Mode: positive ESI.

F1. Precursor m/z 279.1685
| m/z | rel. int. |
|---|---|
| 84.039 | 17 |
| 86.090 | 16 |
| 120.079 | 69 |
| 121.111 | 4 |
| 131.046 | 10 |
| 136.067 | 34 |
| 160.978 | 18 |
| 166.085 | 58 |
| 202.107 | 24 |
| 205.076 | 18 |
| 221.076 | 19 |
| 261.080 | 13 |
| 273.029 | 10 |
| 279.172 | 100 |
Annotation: Composition C15H23N2O3+; not identified further. A better scan would help confirm this. Retention time: 2.8 min.

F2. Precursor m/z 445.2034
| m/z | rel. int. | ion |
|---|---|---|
| 111.044 | 6 | C6H7O2+ |
| 140.064 | 5 |  |
| 145.814 | 4 |  |
| 159.120 | 4 |  |
| 167.107 | 6 | C10H15O2+ |
| 183.117 | 6 | C14H15+ |
| 187.114 | 5 |  |
| 189.088 | 10 |  |
| 193.082 | 5 |  |
| 205.135 | 5 |  |
| 217.128 | 5 |  |
| 229.117 | 7 |  |
| 235.138 | 12 |  |
| 247.126 | 11 |  |
| 248.140 | 7 |  |
| 265.143 | 100 | C15H21O4+ |
| 266.146 | 17 |  |
| 283.153 | 3 |  |
| 303.002 | 5 |  |
| 329.214 | 4 |  |
| 338.969 | 3 |  |
| 365.099 | 8 |  |
| 385.230 | 3 |  |
| 443.102 | 4 |  |
| 443.231 | 5 |  |
Annotation: [M+H]+ of C21H32O10; a weak lead is dihydrophaseic acid 4-O-glucoside, CC(C=CC1(O)C2(C)COC1(C)CC(OC1OC(CO)C(O)C(O)C1O)C2)=CC(=O)O or something close to it. A better scan would help confirm this. (p = 0.54). Retention time: 2.7 min.
Structure candidates for C21H32O10 [M+H]+, most likely first: 40% dihydrophaseic acid 4-O-glucoside, CC(C=CC1(O)C2(C)COC1(C)CC(OC1OC(CO)C(O)C(O)C1O)C2)=CC(=O)O; 60% other

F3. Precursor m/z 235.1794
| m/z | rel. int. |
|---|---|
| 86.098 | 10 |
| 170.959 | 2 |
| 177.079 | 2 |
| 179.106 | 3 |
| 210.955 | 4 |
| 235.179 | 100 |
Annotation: Best ion formula, uncertain: C14H23N2O+. Retention time: 2.5 min.

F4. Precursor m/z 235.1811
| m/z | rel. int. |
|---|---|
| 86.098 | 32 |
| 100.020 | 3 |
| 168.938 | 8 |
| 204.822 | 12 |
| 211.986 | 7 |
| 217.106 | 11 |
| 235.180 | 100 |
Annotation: Best ion formula, uncertain: C14H23N2O+. A better scan would help confirm this. Retention time: 1.9 min.

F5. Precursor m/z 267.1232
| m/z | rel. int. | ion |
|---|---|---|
| 105.070 | 5 | C8H9+ |
| 123.082 | 4 | C8H11O+ |
| 129.066 | 4 |  |
| 145.066 | 4 | C10H9O+ |
| 151.146 | 4 |  |
| 161.097 | 4 |  |
| 170.072 | 7 |  |
| 173.057 | 7 |  |
| 187.073 | 17 |  |
| 189.059 | 4 |  |
| 189.085 | 3 |  |
| 190.058 | 7 |  |
| 190.097 | 5 |  |
| 191.067 | 5 |  |
| 198.067 | 4 |  |
| 204.075 | 7 |  |
| 209.070 | 4 |  |
| 217.082 | 5 |  |
| 219.105 | 6 |  |
| 221.119 | 6 |  |
| 231.110 | 6 |  |
| 249.114 | 100 | C14H17O4+ |
| 250.114 | 15 |  |
| 250.157 | 8 |  |
| 267.122 | 3 | precursor |
Annotation: Best ion formula, uncertain: C14H19O5+. A better scan would help confirm this. (p = 0.79). Retention time: 2.9 min.

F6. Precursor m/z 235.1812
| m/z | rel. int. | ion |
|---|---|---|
| 86.097 | 26 | C5H12N+ |
| 183.118 | 2 |  |
| 192.061 | 4 |  |
| 235.181 | 100 | precursor |
Annotation: Ion C14H23N2O+, likely [M+H]+ of C14H22N2O; structure open. (p = 0.76). Retention time: 0.8 min.

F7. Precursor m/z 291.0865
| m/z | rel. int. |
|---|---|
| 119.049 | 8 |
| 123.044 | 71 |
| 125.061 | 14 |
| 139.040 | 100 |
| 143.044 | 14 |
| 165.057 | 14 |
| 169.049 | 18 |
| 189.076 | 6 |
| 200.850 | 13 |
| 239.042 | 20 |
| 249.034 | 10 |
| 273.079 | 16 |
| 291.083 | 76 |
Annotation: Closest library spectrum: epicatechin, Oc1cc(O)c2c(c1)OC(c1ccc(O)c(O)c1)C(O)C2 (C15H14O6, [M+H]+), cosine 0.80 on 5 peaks; too weak to name it. No formula scored well. Low-mass fragments fit 143.044 C5H7N2O3+. Retention time: 2.3 min.

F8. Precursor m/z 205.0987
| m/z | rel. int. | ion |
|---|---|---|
| 143.103 | 5 |  |
| 144.085 | 4 |  |
| 146.061 | 28 | C9H8NO+ |
| 159.092 | 7 | C10H11N2+ tryptophan immonium |
| 160.099 | 3 |  |
| 188.070 | 100 | C11H10NO2+ |
| 189.077 | 13 | C11H11NO2+• |
| 205.100 | 20 |  |
Annotation: [M+H]+ of C11H12N2O2, probably Tryptophan, NC(Cc1c[nH]c2ccccc12)C(=O)O. (p = 0.83). Retention time: 1.8 min.
Structure candidates for C11H12N2O2 [M+H]+, most likely first: 83% Tryptophan, NC(Cc1c[nH]c2ccccc12)C(=O)O; 17% other

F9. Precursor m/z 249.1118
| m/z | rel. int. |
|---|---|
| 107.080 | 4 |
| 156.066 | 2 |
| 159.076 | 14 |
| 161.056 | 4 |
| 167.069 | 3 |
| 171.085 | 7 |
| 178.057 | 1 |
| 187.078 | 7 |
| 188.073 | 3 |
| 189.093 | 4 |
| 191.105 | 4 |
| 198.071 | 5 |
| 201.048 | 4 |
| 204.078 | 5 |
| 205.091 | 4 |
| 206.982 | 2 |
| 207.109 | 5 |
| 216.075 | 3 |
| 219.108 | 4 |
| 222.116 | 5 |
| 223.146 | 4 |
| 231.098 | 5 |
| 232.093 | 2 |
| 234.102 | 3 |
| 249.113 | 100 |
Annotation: Best ion formula, uncertain: C14H17O4+. Retention time: 2.9 min.

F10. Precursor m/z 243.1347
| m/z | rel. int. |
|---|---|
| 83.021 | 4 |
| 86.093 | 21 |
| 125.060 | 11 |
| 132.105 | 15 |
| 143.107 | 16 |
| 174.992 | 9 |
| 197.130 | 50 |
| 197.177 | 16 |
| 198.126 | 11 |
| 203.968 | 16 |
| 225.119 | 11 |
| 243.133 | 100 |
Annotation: Ion C11H19N2O4+, likely [M+H]+ of C11H18N2O4; structure open. Retention time: 2.5 min.

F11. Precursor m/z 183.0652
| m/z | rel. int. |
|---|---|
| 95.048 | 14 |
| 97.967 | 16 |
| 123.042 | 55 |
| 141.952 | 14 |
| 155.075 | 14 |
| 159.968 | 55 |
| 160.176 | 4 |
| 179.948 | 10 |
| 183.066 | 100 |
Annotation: Composition C9H11O4+; not identified further. A better scan would help confirm this. Much of the strong signal is not assigned to this ion. Retention time: 2.8 min.

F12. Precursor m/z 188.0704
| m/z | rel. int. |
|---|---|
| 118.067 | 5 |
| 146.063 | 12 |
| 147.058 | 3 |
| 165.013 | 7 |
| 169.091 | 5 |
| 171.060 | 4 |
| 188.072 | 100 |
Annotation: Composition C11H10NO2+; not identified further. Retention time: 1.8 min.

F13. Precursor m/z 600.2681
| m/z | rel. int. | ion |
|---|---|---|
| 160.034 | 5 |  |
| 161.058 | 4 |  |
| 188.094 | 7 |  |
| 189.080 | 4 |  |
| 199.077 | 7 |  |
| 206.080 | 4 |  |
| 221.084 | 8 |  |
| 221.121 | 5 |  |
| 231.108 | 3 |  |
| 233.119 | 5 |  |
| 237.108 | 4 |  |
| 249.113 | 100 | C14H17O4+ |
| 250.109 | 11 | C13H16NO4+ |
| 252.127 | 5 |  |
| 258.081 | 3 |  |
| 267.068 | 4 |  |
| 267.125 | 48 | C17H17NO2+• |
| 268.127 | 7 |  |
| 269.133 | 6 | C21H17+ |
| 279.129 | 4 |  |
| 285.160 | 5 |  |
| 309.078 | 7 |  |
| 330.106 | 4 |  |
| 393.164 | 4 |  |
| 397.174 | 6 |  |
| 457.127 | 4 |  |
| 459.117 | 3 |  |
| 462.128 | 4 |  |
| 476.111 | 4 |  |
| 495.145 | 4 |  |
| 501.228 | 3 |  |
Annotation: Best ion formula, uncertain: C28H42NO13+. (p = 0.87). Retention time: 2.9 min.

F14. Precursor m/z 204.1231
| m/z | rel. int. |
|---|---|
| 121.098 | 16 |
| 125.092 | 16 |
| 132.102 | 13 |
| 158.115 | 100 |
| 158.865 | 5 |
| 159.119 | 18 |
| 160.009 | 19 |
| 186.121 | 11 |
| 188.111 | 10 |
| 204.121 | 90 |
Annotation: Composition C9H18NO4+; not identified further. A better scan would help confirm this. Retention time: 2.8 min.

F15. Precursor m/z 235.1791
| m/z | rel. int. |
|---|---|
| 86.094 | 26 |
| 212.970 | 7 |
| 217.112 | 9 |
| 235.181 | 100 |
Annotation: Ion C14H23N2O+, likely [M+H]+ of C14H22N2O; structure open. Retention time: 1.6 min.

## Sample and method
Organism or sample type: Homo sapiens
MS platform: maXis
Study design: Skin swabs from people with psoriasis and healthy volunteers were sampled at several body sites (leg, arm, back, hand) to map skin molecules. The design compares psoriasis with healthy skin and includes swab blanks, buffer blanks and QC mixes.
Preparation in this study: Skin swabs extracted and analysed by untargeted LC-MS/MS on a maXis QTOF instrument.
Clinical group: psoriasis
Material: skin swab
Title: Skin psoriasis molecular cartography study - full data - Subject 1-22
Tags: Skin, Psoriasis
Repository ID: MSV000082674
